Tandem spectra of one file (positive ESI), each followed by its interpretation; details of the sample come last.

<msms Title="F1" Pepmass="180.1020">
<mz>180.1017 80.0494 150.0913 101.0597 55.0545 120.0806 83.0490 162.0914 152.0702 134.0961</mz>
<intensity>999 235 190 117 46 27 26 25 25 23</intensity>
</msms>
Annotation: [M]+ of C10H14NO2; a weak lead is carboxybutylpyridinium, O=C(O)CCCC[n+]1ccccc1 or something close to it. Estimated probability 0.52. Observed at 594 s.
Possible structures for C10H14NO2 [M]+ (probability): carboxybutylpyridinium, O=C(O)CCCC[n+]1ccccc1 (0.39); none of these (0.61)
Peaks: 180.1017 = C10H14NO2+ precursor; 162.0914 = C10H12NO+; 152.0702 = C8H10NO2+; 150.0913 = C9H12NO+; 134.0961 = C9H12N+; 120.0806 = C8H10N+; 101.0597 = C5H9O2+; 83.0490 = C5H7O+; 80.0494 = C5H6N+; 55.0545 = C4H7+

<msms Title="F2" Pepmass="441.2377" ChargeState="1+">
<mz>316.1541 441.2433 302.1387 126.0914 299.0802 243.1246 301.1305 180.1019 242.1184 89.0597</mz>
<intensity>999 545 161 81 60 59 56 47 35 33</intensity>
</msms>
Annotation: Formula candidates: C25H33N2O5+ (score 0.64, explains 85%). Assuming C25H33N2O5+: assigned ions: 316.1541 C18H22NO4+, 302.1387 C17H20NO4+, 180.1019 C10H14NO2+, 126.0914 C7H12NO+. Observed at 601 s.

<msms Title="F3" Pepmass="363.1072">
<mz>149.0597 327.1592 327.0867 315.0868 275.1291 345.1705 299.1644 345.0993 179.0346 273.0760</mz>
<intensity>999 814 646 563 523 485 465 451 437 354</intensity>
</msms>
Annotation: Likely formula C18H18O8 ([M+H]+, ion C18H19O8+). Estimated probability 0.71. Observed at 606 s.
Possible structures for C18H18O8 [M+H]+ (probability): Secosterigmatocystin, COc1cc(O)c(C(CO)C(O)CO)c2oc3cccc(O)c3c(=O)c12 (0.14); none of these (0.86)
Peaks: 327.0867 = C18H15O6+; 315.0868 = C17H15O6+; 273.0760 = C15H13O5+; 179.0346 = C9H7O4+; 149.0597 = C9H9O2+

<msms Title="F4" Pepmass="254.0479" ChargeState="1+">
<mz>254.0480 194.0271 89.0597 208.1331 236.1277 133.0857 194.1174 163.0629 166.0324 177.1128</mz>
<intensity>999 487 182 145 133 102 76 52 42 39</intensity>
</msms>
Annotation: Likely formula C11H11NO4S ([M+H]+, ion C11H12NO4S+). Observed at 602 s.

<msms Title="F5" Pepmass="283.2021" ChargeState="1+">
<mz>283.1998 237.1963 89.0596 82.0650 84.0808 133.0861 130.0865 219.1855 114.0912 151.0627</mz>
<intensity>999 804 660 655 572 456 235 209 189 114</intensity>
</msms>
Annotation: Losses from the precursor: CH2O2 to 237.1963, CH2O2 + H2O to 219.1855. Formula candidates: C15H27N2O3+ (score 0.87, explains 76%). The first would be C15H26N2O3 as [M+H]+. Assuming C15H27N2O3+: assigned ions: 237.1963 C14H25N2O+, 219.1855 C14H23N2+, 130.0865 C6H12NO2+, 114.0912 C6H12NO+, 84.0808 C5H10N+, 82.0650 C5H8N+. Observed at 611 s.

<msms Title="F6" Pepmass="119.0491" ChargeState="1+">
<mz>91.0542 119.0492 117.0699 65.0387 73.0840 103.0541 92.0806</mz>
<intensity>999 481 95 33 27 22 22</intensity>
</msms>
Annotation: Composition C8H7O+; not identified further. Estimated probability 1.00. Observed at 611 s.
Possible structures (probability): Phenylacetic acid, O=C(O)Cc1ccccc1 as [M+H-H2O]+ (0.30); 4-ethenylidenecyclohexa-2,5-dien-1-one, C=C=C1C=CC(=O)C=C1 as [M+H]+ (0.04); none of these (0.66)
Peaks: 119.0492 = C8H7O+ precursor; 91.0542 = C7H7+

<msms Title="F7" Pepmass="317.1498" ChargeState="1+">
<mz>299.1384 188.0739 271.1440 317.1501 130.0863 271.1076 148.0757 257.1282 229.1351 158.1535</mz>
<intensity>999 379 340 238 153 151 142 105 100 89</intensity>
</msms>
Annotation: Likely formula C17H20N2O4 ([M+H]+, ion C17H21N2O4+). This scan alone may not settle the call. Estimated probability 0.83. Observed at 598 s.
Peaks: 317.1501 = C17H21N2O4+ precursor; 299.1384 = C17H19N2O3+; 271.1440 = C16H19N2O2+; 271.1076 = C15H15N2O3+; 257.1282 = C15H17N2O2+; 148.0757 = C9H10NO+; 130.0863 = C6H12NO2+

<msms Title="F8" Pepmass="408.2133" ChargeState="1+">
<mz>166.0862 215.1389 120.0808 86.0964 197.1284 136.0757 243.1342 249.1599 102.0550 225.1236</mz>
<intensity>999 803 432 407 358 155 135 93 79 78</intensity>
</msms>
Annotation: [M+H]+ of C20H29N3O6; a weak lead is Glu-Ile-Phe, CCC(C)C(NC(=O)C(N)CCC(=O)O)C(=O)NC(Cc1ccccc1)C(=O)O or something close to it. Likely class: Polypeptides. Estimated probability 0.53. Observed at 606 s.
Possible structures for C20H29N3O6 [M+H]+ (probability): Glu-Leu-Phe, CC(C)CC(NC(=O)C(N)CCC(=O)O)C(=O)NC(Cc1ccccc1)C(=O)O (0.30); Glu-Ile-Phe, CCC(C)C(NC(=O)C(N)CCC(=O)O)C(=O)NC(Cc1ccccc1)C(=O)O (0.28); none of these (0.42)
Peaks: 249.1599 = C14H21N2O2+; 243.1342 = C11H19N2O4+; 225.1236 = C11H17N2O3+; 215.1389 = C10H19N2O3+; 197.1284 = C10H17N2O2+; 166.0862 = C9H12NO2+; 136.0757 = C8H10NO+; 120.0808 = C8H10N+; 102.0550 = C4H8NO2+; 86.0964 = C5H12N+

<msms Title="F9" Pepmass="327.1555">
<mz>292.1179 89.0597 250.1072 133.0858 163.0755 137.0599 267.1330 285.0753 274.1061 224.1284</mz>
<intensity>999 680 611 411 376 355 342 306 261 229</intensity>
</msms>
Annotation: Tentative composition C15H23N2O6+. Estimated probability 0.60. Observed at 606 s.
Peaks: 292.1179 = C15H18NO5+; 267.1330 = C13H19N2O4+; 250.1072 = C13H16NO4+; 224.1284 = C12H18NO3+; 163.0755 = C10H11O2+; 137.0599 = C8H9O2+; 133.0858 = C6H13O3+; 89.0597 = C4H9O2+

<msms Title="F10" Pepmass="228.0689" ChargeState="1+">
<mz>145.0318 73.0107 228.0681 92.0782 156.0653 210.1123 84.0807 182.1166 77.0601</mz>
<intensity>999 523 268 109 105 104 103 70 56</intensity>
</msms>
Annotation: Tentative composition C10H14NO3S+. Estimated probability 0.63. Observed at 602 s.
Possible structures for C10H13NO3S [M+H]+ (probability): C=CCSCC(NC(=O)C#CC)C(=O)O (in silico) (0.16); none of these (0.84)
Peaks: 228.0681 = C10H14NO3S+ precursor; 156.0653 = C7H10NO3+; 145.0318 = C6H9O2S+; 84.0807 = C5H10N+; 77.0601 = C3H9O2+; 73.0107 = C3H5S+

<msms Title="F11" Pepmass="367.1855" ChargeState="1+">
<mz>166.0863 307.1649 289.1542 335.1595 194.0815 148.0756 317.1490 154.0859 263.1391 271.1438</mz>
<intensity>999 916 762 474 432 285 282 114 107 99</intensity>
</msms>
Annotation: Tentative composition C18H27N2O6+. Estimated probability 0.87. Observed at 600 s.
Peaks: 335.1595 = C17H23N2O5+; 317.1490 = C17H21N2O4+; 307.1649 = C16H23N2O4+; 289.1542 = C16H21N2O3+; 271.1438 = C16H19N2O2+; 263.1391 = C14H19N2O3+; 194.0815 = C10H12NO3+; 166.0863 = C9H12NO2+; 154.0859 = C8H12NO2+; 148.0756 = C9H10NO+

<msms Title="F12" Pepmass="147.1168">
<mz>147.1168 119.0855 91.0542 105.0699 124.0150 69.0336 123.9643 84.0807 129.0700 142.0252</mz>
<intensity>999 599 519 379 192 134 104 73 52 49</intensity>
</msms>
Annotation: Losses from the precursor: C2H4 to 119.0855, C3H6 to 105.0699, C4H8 to 91.0542. Low-mass fragments fit 119.0855 C9H11+, 105.0699 C8H9+, 91.0542 C7H7+. Often a marker: 91.0542 (benzyl or tropylium); isomers are possible. Observed at 606 s.

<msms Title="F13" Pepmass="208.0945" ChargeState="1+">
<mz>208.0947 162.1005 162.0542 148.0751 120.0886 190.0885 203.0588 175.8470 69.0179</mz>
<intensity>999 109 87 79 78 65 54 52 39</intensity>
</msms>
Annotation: Composition C9H15NNaO3+; not identified further. This ion alone may not settle the call. Observed at 608 s.

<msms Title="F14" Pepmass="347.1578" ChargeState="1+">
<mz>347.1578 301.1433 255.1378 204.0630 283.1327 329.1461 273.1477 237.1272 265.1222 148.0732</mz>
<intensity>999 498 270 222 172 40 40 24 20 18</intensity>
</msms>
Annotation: Composition C16H24N2NaO5+; not identified further. This scan alone may not settle the call. Observed at 603 s.

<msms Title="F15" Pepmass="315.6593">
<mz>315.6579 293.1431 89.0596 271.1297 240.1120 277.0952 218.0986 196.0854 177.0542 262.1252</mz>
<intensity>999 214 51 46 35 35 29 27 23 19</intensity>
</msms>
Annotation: Low-mass fragments fit 89.0596 C4H9O2+. Often a marker: 89.0596 (polyethylene glycol unit); isomers are possible. Observed at 605 s.

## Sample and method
Organism: Homo sapiens
Preparation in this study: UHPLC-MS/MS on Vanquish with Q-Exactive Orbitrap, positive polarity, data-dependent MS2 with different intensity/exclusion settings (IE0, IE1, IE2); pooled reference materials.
Sample: method: LC-MS/MS positive, data-dependent MS2 setting IE1; treatment: vegan diet; material: stool; extract: wet
Title: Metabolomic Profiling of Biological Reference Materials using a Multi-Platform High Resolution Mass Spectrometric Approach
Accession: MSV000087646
